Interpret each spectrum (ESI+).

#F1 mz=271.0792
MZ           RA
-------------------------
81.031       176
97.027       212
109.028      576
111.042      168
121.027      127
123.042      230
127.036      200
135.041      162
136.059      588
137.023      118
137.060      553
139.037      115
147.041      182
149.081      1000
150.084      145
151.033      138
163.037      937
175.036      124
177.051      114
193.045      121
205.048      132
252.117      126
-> Ion formula probably C12H15O7+. This ion alone may not settle the call. Estimated probability 0.60. Elutes at 0.4 min.
Peak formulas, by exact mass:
- m/z 97.027 C5H5O2+
- m/z 109.028 C6H5O2+
- m/z 111.042 C6H7O2+
- m/z 121.027 C7H5O2+
- m/z 123.042 C7H7O2+
- m/z 137.023 C7H5O3+
- m/z 139.037 C7H7O3+
- m/z 163.037 C9H7O3+
- m/z 175.036 C10H7O3+ loss of C2H8O4
- m/z 177.051 C10H9O3+ loss of C2H6O4
- m/z 205.048 C11H9O4+ loss of CH6O3

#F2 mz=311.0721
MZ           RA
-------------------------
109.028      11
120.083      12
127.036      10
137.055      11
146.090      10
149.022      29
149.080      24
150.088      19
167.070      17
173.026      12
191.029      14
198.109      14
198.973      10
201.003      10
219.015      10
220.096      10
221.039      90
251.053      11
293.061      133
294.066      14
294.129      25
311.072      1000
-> Ion formula probably C12H16NaO8+. Estimated probability 0.54. Elutes at 0.5 min.
Peak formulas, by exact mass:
- m/z 109.028 C6H5O2+
- m/z 137.055 C6H10NaO2+
- m/z 149.022 C8H5O3+
- m/z 149.080 C6H13O4+
- m/z 167.070 C9H11O3+
- m/z 173.026 C3H9O8+
- m/z 191.029 C8H8NaO4+
- m/z 221.039 C9H10NaO5+ loss of C3H6O3
- m/z 251.053 C12H11O6+ loss of H5NaO2
- m/z 293.061 C12H14NaO7+ loss of H2O
- m/z 311.072 C12H16NaO8+ (precursor)

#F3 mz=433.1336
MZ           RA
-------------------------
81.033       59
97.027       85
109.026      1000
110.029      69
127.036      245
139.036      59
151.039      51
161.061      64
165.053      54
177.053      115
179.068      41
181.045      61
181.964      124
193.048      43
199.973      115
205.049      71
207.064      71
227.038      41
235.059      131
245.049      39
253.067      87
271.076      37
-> Ion formula probably C18H25O12+. Estimated probability 0.77. Elutes at 0.6 min.
Peak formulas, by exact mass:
- m/z 81.033 C5H5O+
- m/z 97.027 C5H5O2+
- m/z 109.026 C6H5O2+
- m/z 127.036 C6H7O3+
- m/z 139.036 C7H7O3+
- m/z 165.053 C9H9O3+
- m/z 177.053 C10H9O3+
- m/z 179.068 C10H11O3+
- m/z 193.048 C10H9O4+
- m/z 205.049 C11H9O4+
- m/z 207.064 C11H11O4+
- m/z 227.038 C6H11O9+
- m/z 235.059 C12H11O5+
- m/z 253.067 C12H13O6+

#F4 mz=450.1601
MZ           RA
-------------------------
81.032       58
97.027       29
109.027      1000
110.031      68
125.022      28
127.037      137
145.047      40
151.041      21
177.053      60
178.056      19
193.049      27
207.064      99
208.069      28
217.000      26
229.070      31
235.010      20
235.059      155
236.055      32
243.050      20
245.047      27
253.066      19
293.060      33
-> C18H28NO12+; most likely C18H24O12 as [M+NH4]+. No structure assigned. Estimated probability 0.87. Elutes at 0.8 min.
Peak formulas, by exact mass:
- m/z 81.032 C5H5O+
- m/z 109.027 C6H5O2+
- m/z 127.037 C6H7O3+
- m/z 177.053 C10H9O3+
- m/z 207.064 C11H11O4+
- m/z 235.059 C12H11O5+

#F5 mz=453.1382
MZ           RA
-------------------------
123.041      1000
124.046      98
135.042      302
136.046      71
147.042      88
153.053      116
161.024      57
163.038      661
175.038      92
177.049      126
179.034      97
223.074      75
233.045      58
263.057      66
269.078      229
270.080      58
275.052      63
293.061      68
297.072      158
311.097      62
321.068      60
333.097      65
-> The ion is C21H25O11+. Class: Linear 1,3-diarylpropanoids. Estimated probability 1.00. Elutes at 1.7 min.
Peak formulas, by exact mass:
- m/z 135.042 C8H7O2+
- m/z 147.042 C9H7O2+
- m/z 153.053 C8H9O3+
- m/z 163.038 C9H7O3+
- m/z 175.038 C10H7O3+
- m/z 223.074 C15H11O2+
- m/z 263.057 C6H15O11+
- m/z 269.078 C16H13O4+
- m/z 275.052 C14H11O6+
- m/z 293.061 C14H13O7+

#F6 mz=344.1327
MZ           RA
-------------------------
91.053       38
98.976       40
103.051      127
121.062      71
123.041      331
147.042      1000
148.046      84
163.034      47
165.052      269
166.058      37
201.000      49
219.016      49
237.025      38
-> [M+NH4]+ of C15H18O8; a weak lead is Coumaroyl Hexoside, O=C(C=Cc1ccc(O)cc1)OC1OC(CO)C(O)C(O)C1O or something close to it. Class: Cinnamic acids and derivatives. Estimated probability 0.54. Elutes at 1.9 min.
Peak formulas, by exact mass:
- m/z 121.062 C8H9O+
- m/z 123.041 C7H7O2+
- m/z 147.042 C9H7O2+
- m/z 165.052 C9H9O3+
- m/z 201.000 C7H5O7+
Structure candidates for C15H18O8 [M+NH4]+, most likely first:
- Coumaroyl Hexoside, O=C(C=Cc1ccc(O)cc1)OC1OC(CO)C(O)C(O)C1O 0.54
- O=C(C=Cc1ccccc1O)OC1OC(CO)C(O)C(O)C1O 0.05
- O=C(C=Cc1ccc(O)cc1)OCC1OC(O)C(O)C(O)C1O 0.04
- O=C(O)C=Cc1ccc(OC2OC(CO)C(O)C(O)C2O)cc1 0.04
- something else 0.33

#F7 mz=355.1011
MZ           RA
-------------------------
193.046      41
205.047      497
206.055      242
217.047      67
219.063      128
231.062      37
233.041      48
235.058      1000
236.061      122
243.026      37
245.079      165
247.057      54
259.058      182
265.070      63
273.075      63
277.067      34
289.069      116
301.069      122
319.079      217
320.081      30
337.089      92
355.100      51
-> [M+H]+ of C16H18O9; a weak lead is Biflorin, Cc1cc(=O)c2c(O)c(C3OC(CO)C(O)C(O)C3O)c(O)cc2o1 or something close to it. Estimated probability 0.52. Elutes at 2.0 min.
Peak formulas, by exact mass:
- m/z 193.046 C10H9O4+
- m/z 205.047 C11H9O4+
- m/z 217.047 C12H9O4+
- m/z 219.063 C12H11O4+
- m/z 233.041 C12H9O5+
- m/z 235.058 C12H11O5+
- m/z 245.079 C14H13O4+
- m/z 247.057 C13H11O5+
- m/z 259.058 C14H11O5+ loss of C2H8O4
- m/z 265.070 C13H13O6+ loss of C3H6O3
- m/z 273.075 C15H13O5+ loss of CH6O4
- m/z 289.069 C15H13O6+ loss of CH6O3
- m/z 301.069 C16H13O6+ loss of 3 H2O
- m/z 319.079 C16H15O7+ loss of 2 H2O
- m/z 337.089 C16H17O8+ loss of H2O
- m/z 355.100 C16H19O9+ (precursor)
Structure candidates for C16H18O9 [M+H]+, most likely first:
- Biflorin, Cc1cc(=O)c2c(O)c(C3OC(CO)C(O)C(O)C3O)c(O)cc2o1 0.24
- Isobiflorin, Cc1cc(=O)c2c(O)cc(O)c(C3OC(CO)C(O)C(O)C3O)c2o1 0.21
- something else 0.55

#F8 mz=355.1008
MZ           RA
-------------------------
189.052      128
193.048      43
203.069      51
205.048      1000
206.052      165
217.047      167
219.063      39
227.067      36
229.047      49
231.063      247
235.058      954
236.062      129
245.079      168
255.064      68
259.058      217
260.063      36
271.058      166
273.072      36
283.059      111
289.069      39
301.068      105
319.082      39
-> [M+H]+ of C16H18O9; a weak lead is Biflorin, Cc1cc(=O)c2c(O)c(C3OC(CO)C(O)C(O)C3O)c(O)cc2o1 or something close to it. Estimated probability 0.51. Elutes at 2.6 min.
Peak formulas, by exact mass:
- m/z 189.052 C11H9O3+
- m/z 193.048 C10H9O4+
- m/z 203.069 C12H11O3+
- m/z 205.048 C11H9O4+
- m/z 217.047 C12H9O4+
- m/z 229.047 C13H9O4+
- m/z 231.063 C13H11O4+
- m/z 235.058 C12H11O5+
- m/z 245.079 C14H13O4+
- m/z 255.064 C15H11O4+
- m/z 259.058 C14H11O5+ loss of C2H8O4
- m/z 271.058 C15H11O5+ loss of CH8O4
- m/z 283.059 C16H11O5+ loss of H8O4
- m/z 301.068 C16H13O6+ loss of 3 H2O
Structure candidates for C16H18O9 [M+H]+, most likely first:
- Biflorin, Cc1cc(=O)c2c(O)c(C3OC(CO)C(O)C(O)C3O)c(O)cc2o1 0.19
- Isobiflorin, Cc1cc(=O)c2c(O)cc(O)c(C3OC(CO)C(O)C(O)C3O)c2o1 0.19
- something else 0.62

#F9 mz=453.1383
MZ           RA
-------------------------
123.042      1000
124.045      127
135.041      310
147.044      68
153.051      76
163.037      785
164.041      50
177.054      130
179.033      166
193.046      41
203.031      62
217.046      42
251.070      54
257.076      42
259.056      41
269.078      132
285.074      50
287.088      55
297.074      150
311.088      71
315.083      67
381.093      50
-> [M+H]+ of C21H24O11; a weak lead is O=C(c1ccc(O)c(C2OC(CO)C(O)C(O)C2O)c1O)C(O)Cc1ccc(O)c(O)c1 or something close to it. Class: Linear 1,3-diarylpropanoids. Estimated probability 0.61. Elutes at 2.7 min.
Peak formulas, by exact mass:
- m/z 123.042 C7H7O2+
- m/z 135.041 C8H7O2+
- m/z 147.044 C9H7O2+
- m/z 163.037 C9H7O3+
- m/z 177.054 C10H9O3+
- m/z 179.033 C9H7O4+
- m/z 193.046 C10H9O4+
- m/z 203.031 C11H7O4+
- m/z 217.046 C12H9O4+
- m/z 257.076 C15H13O4+
- m/z 259.056 C14H11O5+
- m/z 269.078 C16H13O4+
- m/z 285.074 C16H13O5+
- m/z 287.088 C16H15O5+
- m/z 311.088 C18H15O5+
- m/z 315.083 C17H15O6+
- m/z 381.093 C21H17O7+ loss of H8O4
Structure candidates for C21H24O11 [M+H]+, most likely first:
- O=C(c1ccc(O)c(C2OC(CO)C(O)C(O)C2O)c1O)C(O)Cc1ccc(O)c(O)c1 0.23
- something else 0.77

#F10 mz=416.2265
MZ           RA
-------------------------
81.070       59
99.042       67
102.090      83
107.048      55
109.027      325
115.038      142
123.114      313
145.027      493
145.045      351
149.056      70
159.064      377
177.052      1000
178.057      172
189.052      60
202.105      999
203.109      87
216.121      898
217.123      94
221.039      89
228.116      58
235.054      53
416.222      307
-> C20H34NO8+; most likely C20H33NO8 as [M+H]+. No structure assigned. This scan alone may not settle the call. Estimated probability 0.76. Elutes at 3.5 min.
Peak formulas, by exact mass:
- m/z 81.070 C6H9+
- m/z 99.042 C5H7O2+
- m/z 102.090 C5H12NO+
- m/z 107.048 C7H7O+
- m/z 109.027 C6H5O2+
- m/z 115.038 C5H7O3+
- m/z 123.114 C9H15+
- m/z 145.027 C9H5O2+
- m/z 159.064 C7H11O4+
- m/z 177.052 C10H9O3+
- m/z 189.052 C11H9O3+
- m/z 202.105 C9H16NO4+
- m/z 216.121 C10H18NO4+
- m/z 416.222 C20H34NO8+ (precursor)
Structure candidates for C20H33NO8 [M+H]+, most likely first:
- COC(=O)CCC(=O)OCCN1C(C)(C)CC(OC(=O)CCC(=O)O)CC1(C)C (in silico) 0.10
- something else 0.90

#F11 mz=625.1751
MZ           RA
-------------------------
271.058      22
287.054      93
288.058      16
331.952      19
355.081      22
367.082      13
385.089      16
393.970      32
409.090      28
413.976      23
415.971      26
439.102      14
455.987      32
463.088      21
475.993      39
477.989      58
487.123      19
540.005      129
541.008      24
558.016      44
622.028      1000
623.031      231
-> The ion is C28H33O16+. Some main peaks are unassigned, so the spectrum may be mixed. Elutes at 3.5 min.

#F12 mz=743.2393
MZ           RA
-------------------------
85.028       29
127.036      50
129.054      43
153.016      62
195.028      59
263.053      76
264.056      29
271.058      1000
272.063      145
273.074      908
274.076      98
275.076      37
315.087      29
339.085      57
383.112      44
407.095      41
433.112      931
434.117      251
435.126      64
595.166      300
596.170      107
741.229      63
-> C33H43O19+; most likely C33H42O19 as [M+H]+. No structure assigned. Class: Flavonoids. Estimated probability 0.88. Elutes at 3.5 min.
Peak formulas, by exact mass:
- m/z 129.054 C6H9O3+
- m/z 153.016 C7H5O4+
- m/z 195.028 C9H7O5+
- m/z 263.053 C13H11O6+
- m/z 271.058 C15H11O5+
- m/z 273.074 C15H13O5+
- m/z 383.112 C14H23O12+
- m/z 433.112 C14H25O15+
- m/z 435.126 C21H23O10+
Structure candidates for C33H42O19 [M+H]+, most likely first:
- CC1OC(OCC2OC(Oc3cc(O)c4c(c3)OC(c3ccc(OC5OC(CO)C(O)C(O)C5O)cc3)CC4=O)C(O)C(O)C2O)C(O)C(O)C1O 0.08
- CC1OC(OC2C(Oc3cc(O)c4c(c3)OC(c3ccc(O)cc3)CC4=O)OC(COC3OC(CO)C(O)C(O)C3O)C(O)C2O)C(O)C(O)C1O (in silico) 0.08
- CC1OC(OC2C(Oc3cc(O)c4c(c3)OC(c3ccc(O)cc3)CC4=O)OC(CO)C(O)C2O)C(O)C(O)C1OC1OC(CO)C(O)C(O)C1O 0.06
- CC1OC(OC2C(Oc3cc(O)c4c(c3)OC(c3ccc(OC5OC(CO)C(O)C(O)C5O)cc3)CC4=O)OC(CO)C(O)C2O)C(O)C(O)C1O 0.04
- something else 0.74

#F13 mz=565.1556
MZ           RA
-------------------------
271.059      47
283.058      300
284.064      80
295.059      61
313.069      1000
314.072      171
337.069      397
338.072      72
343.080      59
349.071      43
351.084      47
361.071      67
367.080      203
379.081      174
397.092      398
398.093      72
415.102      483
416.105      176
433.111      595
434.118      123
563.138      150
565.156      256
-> [M+H]+ of C26H28O14; a weak lead is O=c1cc(-c2ccc(O)cc2)oc2c(C3OC(CO)C(O)C(O)C3OC3OC(CO)C(O)C3O)c(O)cc(O)c12 or something close to it. Class: Flavonoids. Estimated probability 0.52. Elutes at 3.7 min.
Peak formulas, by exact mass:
- m/z 271.059 C15H11O5+
- m/z 283.058 C16H11O5+
- m/z 295.059 C17H11O5+
- m/z 313.069 C17H13O6+
- m/z 337.069 C19H13O6+
- m/z 343.080 C18H15O7+
- m/z 349.071 C13H17O11+
- m/z 351.084 C20H15O6+
- m/z 361.071 C14H17O11+
- m/z 379.081 C14H19O12+
- m/z 397.092 C14H21O13+
- m/z 415.102 C14H23O14+
- m/z 433.111 C21H21O10+
Structure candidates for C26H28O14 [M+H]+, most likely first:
- Isovitexin 2''-O-arabinoside, O=c1cc(-c2ccc(O)cc2)oc2cc(O)c(C3OC(CO)C(O)C(O)C3OC3OCC(O)C(O)C3O)c(O)c12 0.10
- O=c1cc(-c2ccc(O)cc2)oc2c(C3OC(CO)C(O)C(O)C3OC3OCC(O)C(O)C3O)c(O)cc(O)c12 0.06
- O=c1cc(-c2ccc(O)cc2)oc2c(C3OC(CO)C(O)C(O)C3OC3OC(CO)C(O)C3O)c(O)cc(O)c12 0.04
- something else 0.80

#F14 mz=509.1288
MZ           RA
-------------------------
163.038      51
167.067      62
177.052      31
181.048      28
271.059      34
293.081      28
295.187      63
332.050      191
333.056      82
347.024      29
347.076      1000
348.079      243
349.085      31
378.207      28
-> C23H25O13+; most likely C23H24O13 as [M+H]+. No structure assigned. Elutes at 4.1 min.

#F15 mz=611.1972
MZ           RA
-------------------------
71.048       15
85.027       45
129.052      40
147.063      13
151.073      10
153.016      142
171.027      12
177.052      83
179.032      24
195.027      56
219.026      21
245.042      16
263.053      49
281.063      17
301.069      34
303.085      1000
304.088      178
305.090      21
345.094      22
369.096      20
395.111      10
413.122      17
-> [M+H]+ of C28H34O15; a weak lead is Hesperidin, COc1ccc(C2CC(=O)c3c(O)cc(OC4OC(COC5OC(C)C(O)C(O)C5O)C(O)C(O)C4O)cc3O2)cc1O or something close to it. Class: Flavonoids. Estimated probability 0.52. Elutes at 4.1 min.
Peak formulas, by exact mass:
- m/z 85.027 C4H5O2+
- m/z 153.016 C7H5O4+
- m/z 177.052 C10H9O3+
- m/z 195.027 C9H7O5+
- m/z 263.053 C13H11O6+
- m/z 303.085 C16H15O6+
Structure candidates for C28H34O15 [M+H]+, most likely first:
- Hesperidin, COc1ccc(C2CC(=O)c3c(O)cc(OC4OC(COC5OC(C)C(O)C(O)C5O)C(O)C(O)C4O)cc3O2)cc1O 0.52
- Neohesperidin, COc1ccc(C2CC(=O)c3c(O)cc(OC4OC(CO)C(O)C(O)C4OC4OC(C)C(O)C(O)C4O)cc3O2)cc1O 0.15
- something else 0.33

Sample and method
Source given for the study: food metagenome
Acquired on: maXis
Sample: material: beverage; setting: liquid; food category: beverage_alcoholic; method: C18 reverse phase UHPLC, ESI positive, Bruker maXis impact HD; extract: ethanol-water (9:1)
Data set: GFOP - Food - Beverage - Data set 1
